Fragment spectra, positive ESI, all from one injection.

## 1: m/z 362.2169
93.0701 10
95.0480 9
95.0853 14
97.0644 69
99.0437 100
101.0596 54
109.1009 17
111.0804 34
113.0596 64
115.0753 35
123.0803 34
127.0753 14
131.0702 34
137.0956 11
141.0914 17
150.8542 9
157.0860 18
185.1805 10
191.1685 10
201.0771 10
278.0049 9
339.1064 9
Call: Ion C17H32NO7+, likely [M+NH4]+ of C17H28O7; structure open. Confidence 0.78. Retention time: 5.5 min.
Peaks: m/z 157.0860 C8H13O3+ | m/z 141.0914 C8H13O2+ | m/z 137.0956 C9H13O+ | m/z 131.0702 C6H11O3+ | m/z 127.0753 C7H11O2+ | m/z 123.0803 C8H11O+ | m/z 115.0753 C6H11O2+ | m/z 113.0596 C6H9O2+ | m/z 111.0804 C7H11O+ | m/z 109.1009 C8H13+ | m/z 101.0596 C5H9O2+ | m/z 99.0437 C5H7O2+ | m/z 97.0644 C6H9O+ | m/z 95.0853 C7H11+ | m/z 93.0701 C7H9+

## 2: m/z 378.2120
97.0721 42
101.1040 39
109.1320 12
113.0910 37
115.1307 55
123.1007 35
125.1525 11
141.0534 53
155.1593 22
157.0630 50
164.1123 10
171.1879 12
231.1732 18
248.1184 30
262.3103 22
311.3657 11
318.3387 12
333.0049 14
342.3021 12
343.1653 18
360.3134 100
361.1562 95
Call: Tentative composition C17H32NO8+. This scan alone may not settle the call. Much of the strong signal is not assigned to this ion. Retention time: 5.3 min.

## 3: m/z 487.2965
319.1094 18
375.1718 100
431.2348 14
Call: [M+H]+ of C29H43O4P; best candidate, uncertain: CC(C)(C)c1cc2c(c(C(C)(C)C)c1)OP(=O)(O)Oc1c(cc(C(C)(C)C)cc1C(C)(C)C)C2. Confidence 0.54. Retention time: 5.4 min.
Peaks: m/z 431.2348 C25H36O4P+ (loss of C4H8) | m/z 375.1718 C21H28O4P+ | m/z 319.1094 C17H20O4P+
Ranked candidates for C29H43O4P [M+H]+: 0.54 CC(C)(C)c1cc2c(c(C(C)(C)C)c1)OP(=O)(O)Oc1c(cc(C(C)(C)C)cc1C(C)(C)C)C2 | 0.04 CC(C)(C)c1ccc2c(C(C)(C)C)c1Cc1c(C(C)(C)C)ccc(c1C(C)(C)C)OP(=O)(O)O2 | 0.04 COP1(=O)Oc2c(cc(C(C)(C)C)cc2C(C)(C)C)-c2cc(C(C)(C)C)cc(C(C)(C)C)c2O1 | 0.04 CC(C)(C)c1cc2c(c(C(C)(C)C)c1)Cc1c(cc(C(C)(C)C)cc1C(C)(C)C)OP(=O)(O)O2 | 0.34 other

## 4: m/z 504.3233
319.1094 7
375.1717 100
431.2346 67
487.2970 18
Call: Tentative composition C29H47NO4P+. Confidence 0.59. Retention time: 5.4 min.
Peaks: m/z 487.2970 C29H44O4P+ (loss of NH3) | m/z 431.2346 C25H36O4P+ (loss of C4H11N) | m/z 375.1717 C21H28O4P+ | m/z 319.1094 C17H20O4P+
Ranked candidates for C29H43O4P [M+NH4]+: 0.47 CC(C)(C)c1cc2c(c(C(C)(C)C)c1)OP(=O)(O)Oc1c(cc(C(C)(C)C)cc1C(C)(C)C)C2 | 0.53 other

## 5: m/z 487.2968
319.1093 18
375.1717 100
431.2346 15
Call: [M+H]+ of C29H43O4P; best candidate, uncertain: CC(C)(C)c1cc2c(c(C(C)(C)C)c1)OP(=O)(O)Oc1c(cc(C(C)(C)C)cc1C(C)(C)C)C2. Confidence 0.54. Retention time: 5.7 min.
Peaks: m/z 431.2346 C25H36O4P+ (loss of C4H8) | m/z 375.1717 C21H28O4P+ | m/z 319.1093 C17H20O4P+
Ranked candidates for C29H43O4P [M+H]+: 0.54 CC(C)(C)c1cc2c(c(C(C)(C)C)c1)OP(=O)(O)Oc1c(cc(C(C)(C)C)cc1C(C)(C)C)C2 | 0.04 CC(C)(C)c1ccc2c(C(C)(C)C)c1Cc1c(C(C)(C)C)ccc(c1C(C)(C)C)OP(=O)(O)O2 | 0.04 COP1(=O)Oc2c(cc(C(C)(C)C)cc2C(C)(C)C)-c2cc(C(C)(C)C)cc(C(C)(C)C)c2O1 | 0.04 CC(C)(C)c1cc2c(c(C(C)(C)C)c1)Cc1c(cc(C(C)(C)C)cc1C(C)(C)C)OP(=O)(O)O2 | 0.34 other

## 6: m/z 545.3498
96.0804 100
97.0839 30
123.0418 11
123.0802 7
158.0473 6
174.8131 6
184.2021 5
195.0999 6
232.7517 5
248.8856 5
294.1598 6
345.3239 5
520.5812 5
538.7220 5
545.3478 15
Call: Tentative composition C31H50N2O4P+. Another ion of the same compound would help confirm this. Confidence 0.56. Retention time: 5.2 min.
Peaks: m/z 545.3478 C31H50N2O4P+ (precursor) | m/z 123.0802 C8H11O+ | m/z 96.0804 C6H10N+

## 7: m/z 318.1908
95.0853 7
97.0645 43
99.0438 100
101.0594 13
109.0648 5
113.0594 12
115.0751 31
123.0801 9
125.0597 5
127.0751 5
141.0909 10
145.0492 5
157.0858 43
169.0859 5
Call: Ion C15H28NO6+, likely [M+NH4]+ of C15H24O6; structure open. Confidence 0.87. Retention time: 5.2 min.
Peaks: m/z 169.0859 C9H13O3+ | m/z 157.0858 C8H13O3+ | m/z 145.0492 C6H9O4+ | m/z 141.0909 C8H13O2+ | m/z 127.0751 C7H11O2+ | m/z 125.0597 C7H9O2+ | m/z 123.0801 C8H11O+ | m/z 115.0751 C6H11O2+ | m/z 113.0594 C6H9O2+ | m/z 109.0648 C7H9O+ | m/z 101.0594 C5H9O2+ | m/z 99.0438 C5H7O2+ | m/z 97.0645 C6H9O+ | m/z 95.0853 C7H11+
Ranked candidates for C15H24O6 [M+NH4]+: 0.11 CC=COC1C(C2COC(C)(C)O2)OC2OC(C)(C)OC21 | 0.89 other

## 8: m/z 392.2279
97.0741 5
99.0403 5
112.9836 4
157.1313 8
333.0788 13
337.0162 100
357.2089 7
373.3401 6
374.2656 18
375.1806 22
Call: Tentative composition C18H34NO8+. This scan alone may not settle the call. Much of the strong signal is not assigned to this ion. Retention time: 5.1 min.

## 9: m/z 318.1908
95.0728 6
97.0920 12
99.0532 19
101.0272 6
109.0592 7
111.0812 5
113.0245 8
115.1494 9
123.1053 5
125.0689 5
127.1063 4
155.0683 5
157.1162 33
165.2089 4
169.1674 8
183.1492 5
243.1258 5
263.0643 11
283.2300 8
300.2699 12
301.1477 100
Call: Ion formula C15H28NO6+; adduct and structure open. This scan alone may not settle the call. Much of the strong signal is not assigned to this ion. Retention time: 5.2 min.

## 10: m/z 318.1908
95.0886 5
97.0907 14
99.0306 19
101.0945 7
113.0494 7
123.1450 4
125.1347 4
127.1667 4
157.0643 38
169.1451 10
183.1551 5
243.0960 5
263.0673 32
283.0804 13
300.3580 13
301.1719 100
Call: Ion formula C15H28NO6+; adduct and structure open. This scan alone may not settle the call. Much of the strong signal is not assigned to this ion. Retention time: 5.4 min.

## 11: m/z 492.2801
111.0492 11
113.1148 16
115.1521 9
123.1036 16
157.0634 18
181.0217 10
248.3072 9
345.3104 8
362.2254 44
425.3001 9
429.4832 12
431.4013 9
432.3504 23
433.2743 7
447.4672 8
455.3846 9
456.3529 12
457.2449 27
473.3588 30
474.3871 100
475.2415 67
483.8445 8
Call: Ion formula C23H42NO10+; adduct and structure open. This scan alone may not settle the call. Retention time: 5.3 min.

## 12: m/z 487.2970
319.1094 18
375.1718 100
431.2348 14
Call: [M+H]+ of C29H43O4P; best candidate, uncertain: CC(C)(C)c1cc2c(c(C(C)(C)C)c1)OP(=O)(O)Oc1c(cc(C(C)(C)C)cc1C(C)(C)C)C2. Likely class: Organic phosphoric acids and derivatives. Confidence 0.53. Retention time: 5.3 min.
Peaks: m/z 431.2348 C25H36O4P+ (loss of C4H8) | m/z 375.1718 C21H28O4P+ | m/z 319.1094 C17H20O4P+
Ranked candidates for C29H43O4P [M+H]+: 0.53 CC(C)(C)c1cc2c(c(C(C)(C)C)c1)OP(=O)(O)Oc1c(cc(C(C)(C)C)cc1C(C)(C)C)C2 | 0.04 CC(C)(C)c1ccc2c(C(C)(C)C)c1Cc1c(C(C)(C)C)ccc(c1C(C)(C)C)OP(=O)(O)O2 | 0.04 COP1(=O)Oc2c(cc(C(C)(C)C)cc2C(C)(C)C)-c2cc(C(C)(C)C)cc(C(C)(C)C)c2O1 | 0.04 CC(C)(C)c1cc2c(c(C(C)(C)C)c1)Cc1c(cc(C(C)(C)C)cc1C(C)(C)C)OP(=O)(O)O2 | 0.35 other

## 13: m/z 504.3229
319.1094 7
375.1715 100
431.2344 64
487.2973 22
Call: Tentative composition C29H47NO4P+. Confidence 0.59. Retention time: 5.8 min.
Peaks: m/z 487.2973 C29H44O4P+ (loss of NH3) | m/z 431.2344 C25H36O4P+ (loss of C4H11N) | m/z 375.1715 C21H28O4P+ | m/z 319.1094 C17H20O4P+
Ranked candidates for C29H43O4P [M+NH4]+: 0.47 CC(C)(C)c1cc2c(c(C(C)(C)C)c1)OP(=O)(O)Oc1c(cc(C(C)(C)C)cc1C(C)(C)C)C2 | 0.53 other

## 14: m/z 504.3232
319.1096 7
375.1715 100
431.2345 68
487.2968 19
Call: Tentative composition C29H47NO4P+. Confidence 0.59. Retention time: 5.5 min.
Peaks: m/z 487.2968 C29H44O4P+ (loss of NH3) | m/z 431.2345 C25H36O4P+ (loss of C4H11N) | m/z 375.1715 C21H28O4P+ | m/z 319.1096 C17H20O4P+
Ranked candidates for C29H43O4P [M+NH4]+: 0.47 CC(C)(C)c1cc2c(c(C(C)(C)C)c1)OP(=O)(O)Oc1c(cc(C(C)(C)C)cc1C(C)(C)C)C2 | 0.53 other

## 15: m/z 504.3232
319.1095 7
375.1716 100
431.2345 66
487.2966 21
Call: Tentative composition C29H47NO4P+. Confidence 0.59. Retention time: 5.7 min.
Peaks: m/z 487.2966 C29H44O4P+ (loss of NH3) | m/z 431.2345 C25H36O4P+ (loss of C4H11N) | m/z 375.1716 C21H28O4P+ | m/z 319.1095 C17H20O4P+
Ranked candidates for C29H43O4P [M+NH4]+: 0.47 CC(C)(C)c1cc2c(c(C(C)(C)C)c1)OP(=O)(O)Oc1c(cc(C(C)(C)C)cc1C(C)(C)C)C2 | 0.53 other

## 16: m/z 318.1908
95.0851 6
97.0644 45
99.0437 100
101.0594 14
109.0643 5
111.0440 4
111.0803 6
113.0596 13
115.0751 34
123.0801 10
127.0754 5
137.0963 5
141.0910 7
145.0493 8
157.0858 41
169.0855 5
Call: Ion C15H28NO6+, likely [M+NH4]+ of C15H24O6; structure open. Confidence 0.87. Retention time: 5.4 min.
Peaks: m/z 169.0855 C9H13O3+ | m/z 157.0858 C8H13O3+ | m/z 145.0493 C6H9O4+ | m/z 141.0910 C8H13O2+ | m/z 137.0963 C9H13O+ | m/z 127.0754 C7H11O2+ | m/z 123.0801 C8H11O+ | m/z 115.0751 C6H11O2+ | m/z 113.0596 C6H9O2+ | m/z 111.0803 C7H11O+ | m/z 111.0440 C6H7O2+ | m/z 109.0643 C7H9O+ | m/z 101.0594 C5H9O2+ | m/z 99.0437 C5H7O2+ | m/z 97.0644 C6H9O+ | m/z 95.0851 C7H11+
Ranked candidates for C15H24O6 [M+NH4]+: 0.11 CC=COC1C(C2COC(C)(C)O2)OC2OC(C)(C)OC21 | 0.89 other

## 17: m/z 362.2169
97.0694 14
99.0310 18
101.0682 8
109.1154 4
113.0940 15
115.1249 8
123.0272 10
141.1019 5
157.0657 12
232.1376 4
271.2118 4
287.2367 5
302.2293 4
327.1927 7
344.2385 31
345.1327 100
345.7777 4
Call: Ion formula C17H32NO7+; adduct and structure open. This scan alone may not settle the call. Retention time: 5.5 min.

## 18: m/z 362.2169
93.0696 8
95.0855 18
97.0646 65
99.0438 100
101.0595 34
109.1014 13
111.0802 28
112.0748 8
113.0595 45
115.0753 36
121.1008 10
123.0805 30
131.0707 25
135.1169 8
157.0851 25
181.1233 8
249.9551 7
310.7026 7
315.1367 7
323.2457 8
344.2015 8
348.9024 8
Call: Ion C17H32NO7+, likely [M+NH4]+ of C17H28O7; structure open. Confidence 0.78. Retention time: 5.8 min.
Peaks: m/z 157.0851 C8H13O3+ | m/z 135.1169 C10H15+ | m/z 131.0707 C6H11O3+ | m/z 123.0805 C8H11O+ | m/z 121.1008 C9H13+ | m/z 115.0753 C6H11O2+ | m/z 113.0595 C6H9O2+ | m/z 111.0802 C7H11O+ | m/z 109.1014 C8H13+ | m/z 101.0595 C5H9O2+ | m/z 99.0438 C5H7O2+ | m/z 97.0646 C6H9O+ | m/z 95.0855 C7H11+ | m/z 93.0696 C7H9+

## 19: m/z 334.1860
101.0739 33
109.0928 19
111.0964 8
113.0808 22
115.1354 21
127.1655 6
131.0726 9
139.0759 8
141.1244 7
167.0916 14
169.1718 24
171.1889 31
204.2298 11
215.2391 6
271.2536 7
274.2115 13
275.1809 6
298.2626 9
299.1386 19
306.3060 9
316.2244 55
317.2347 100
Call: Ion formula C15H28NO7+; adduct and structure open. This scan alone may not settle the call. Much of the strong signal is not assigned to this ion. Retention time: 5.4 min.

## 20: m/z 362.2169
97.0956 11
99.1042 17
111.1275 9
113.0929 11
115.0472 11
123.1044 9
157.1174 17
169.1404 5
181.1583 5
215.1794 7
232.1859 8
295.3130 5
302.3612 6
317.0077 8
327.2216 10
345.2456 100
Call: Ion formula C17H32NO7+; adduct and structure open. This scan alone may not settle the call. Retention time: 5.4 min.

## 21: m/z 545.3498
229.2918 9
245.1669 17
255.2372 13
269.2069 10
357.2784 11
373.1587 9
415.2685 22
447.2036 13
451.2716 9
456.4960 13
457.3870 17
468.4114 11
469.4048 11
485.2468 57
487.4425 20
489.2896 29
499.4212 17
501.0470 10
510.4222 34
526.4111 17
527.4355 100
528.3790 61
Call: Tentative composition C31H50N2O4P+. Another ion of the same compound would help confirm this. Retention time: 5.2 min.

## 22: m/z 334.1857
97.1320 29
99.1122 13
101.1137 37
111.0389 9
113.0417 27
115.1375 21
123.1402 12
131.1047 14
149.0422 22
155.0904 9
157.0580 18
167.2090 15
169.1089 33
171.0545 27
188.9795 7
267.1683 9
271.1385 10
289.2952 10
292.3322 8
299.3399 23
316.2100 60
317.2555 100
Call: Ion formula C15H28NO7+; adduct and structure open. This scan alone may not settle the call. Much of the strong signal is not assigned to this ion. Retention time: 5.2 min.

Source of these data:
Source: Homo sapiens
Instrument: LTQ Velos ETD
Sample: clinical group: reference population, no known metabolic disease; method: LC-MS/MS lipidomics positive mode; material: blood plasma
Study: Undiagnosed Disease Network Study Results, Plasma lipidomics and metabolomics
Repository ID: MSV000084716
